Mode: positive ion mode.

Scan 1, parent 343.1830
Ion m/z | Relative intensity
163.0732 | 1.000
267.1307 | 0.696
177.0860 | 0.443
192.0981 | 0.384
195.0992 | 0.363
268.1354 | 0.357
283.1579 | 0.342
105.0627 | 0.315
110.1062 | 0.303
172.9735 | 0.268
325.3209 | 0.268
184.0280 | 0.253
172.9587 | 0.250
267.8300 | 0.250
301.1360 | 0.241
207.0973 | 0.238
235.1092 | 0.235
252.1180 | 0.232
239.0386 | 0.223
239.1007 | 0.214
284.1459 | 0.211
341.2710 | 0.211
Mass differences fit C3H6 to 301.1360, C3H9NO2 to 252.1180. No formula scored well. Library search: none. RT 175 s.

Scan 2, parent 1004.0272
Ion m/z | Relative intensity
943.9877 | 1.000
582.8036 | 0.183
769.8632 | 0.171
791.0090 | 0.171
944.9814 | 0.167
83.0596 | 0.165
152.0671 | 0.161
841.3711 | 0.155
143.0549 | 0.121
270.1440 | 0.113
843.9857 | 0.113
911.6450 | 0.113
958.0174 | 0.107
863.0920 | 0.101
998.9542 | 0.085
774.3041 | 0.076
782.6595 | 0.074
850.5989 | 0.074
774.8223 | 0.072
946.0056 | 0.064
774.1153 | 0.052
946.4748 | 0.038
Mass differences fit CH2O2 to 958.0174. Low-mass fragments fit 83.0596 C4H7N2+. No formula scored well. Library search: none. RT 132 s.

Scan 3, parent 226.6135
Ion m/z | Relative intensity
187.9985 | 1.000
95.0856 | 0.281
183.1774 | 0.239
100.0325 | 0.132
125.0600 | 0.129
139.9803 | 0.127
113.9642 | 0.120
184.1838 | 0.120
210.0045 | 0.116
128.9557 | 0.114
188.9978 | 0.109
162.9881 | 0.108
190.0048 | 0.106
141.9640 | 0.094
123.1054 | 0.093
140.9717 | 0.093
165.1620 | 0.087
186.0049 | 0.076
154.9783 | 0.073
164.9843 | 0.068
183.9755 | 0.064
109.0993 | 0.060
No formula scored well. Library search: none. RT 348 s.

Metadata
Organism or sample type: Homo sapiens
Mass spectrometer: maXis
Preparation in this study: Saliva extracted with methanol-water (4:1); reverse-phase C18 LC-MS/MS, positive electrospray ionisation, maXis QTOF; features processed with MZmine2 and GNPS.
Study design: Saliva from children with severe dental caries and caries-free children was profiled by untargeted LC-MS/MS to check whether small-molecule profiles differ with oral health status. The results were compared with biosynthetic gene clusters predicted from oral metagenomes.
Extract: methanol-water (4:1)
Dentition stage: Mixed
Method: C18 reverse phase, ESI positive, maXis
Material: saliva
Clinical group: severe dental caries
Dataset: Children Saliva
Tags: Saliva Childhood Caries Health
